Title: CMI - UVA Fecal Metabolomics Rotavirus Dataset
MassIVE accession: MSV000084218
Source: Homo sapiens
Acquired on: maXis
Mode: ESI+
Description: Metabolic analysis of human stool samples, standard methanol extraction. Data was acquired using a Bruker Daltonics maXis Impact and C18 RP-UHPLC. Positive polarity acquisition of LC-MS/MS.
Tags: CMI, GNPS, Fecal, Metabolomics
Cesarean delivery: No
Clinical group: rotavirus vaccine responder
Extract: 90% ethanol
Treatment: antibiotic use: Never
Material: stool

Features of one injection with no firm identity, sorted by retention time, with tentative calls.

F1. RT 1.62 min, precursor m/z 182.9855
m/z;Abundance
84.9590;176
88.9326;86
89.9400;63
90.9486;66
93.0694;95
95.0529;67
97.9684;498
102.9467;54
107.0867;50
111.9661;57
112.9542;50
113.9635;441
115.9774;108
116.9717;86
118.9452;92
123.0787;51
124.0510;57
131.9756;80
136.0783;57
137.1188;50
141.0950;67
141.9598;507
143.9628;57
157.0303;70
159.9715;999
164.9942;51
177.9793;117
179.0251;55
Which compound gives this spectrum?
Likely inorganic or metal-containing ion. (p = 0.80)

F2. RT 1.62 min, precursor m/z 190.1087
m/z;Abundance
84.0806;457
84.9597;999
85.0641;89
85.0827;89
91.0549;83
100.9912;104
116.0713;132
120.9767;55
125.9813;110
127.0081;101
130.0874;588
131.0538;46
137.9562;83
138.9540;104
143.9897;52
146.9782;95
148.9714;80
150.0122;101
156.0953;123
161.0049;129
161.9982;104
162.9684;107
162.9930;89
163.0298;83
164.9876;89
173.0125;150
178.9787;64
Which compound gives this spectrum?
The ion is C8H16NO4+. A better scan would help confirm this. Much of the strong signal is not assigned to this ion.

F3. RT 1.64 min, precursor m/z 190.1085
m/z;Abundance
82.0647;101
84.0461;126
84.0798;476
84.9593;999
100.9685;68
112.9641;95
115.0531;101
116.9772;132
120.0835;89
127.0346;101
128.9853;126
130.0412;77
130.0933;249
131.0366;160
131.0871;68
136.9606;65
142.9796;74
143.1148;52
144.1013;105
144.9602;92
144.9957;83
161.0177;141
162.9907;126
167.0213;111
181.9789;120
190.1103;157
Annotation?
The ion is C8H16NO4+. A better scan would help confirm this. Much of the strong signal is not assigned to this ion.
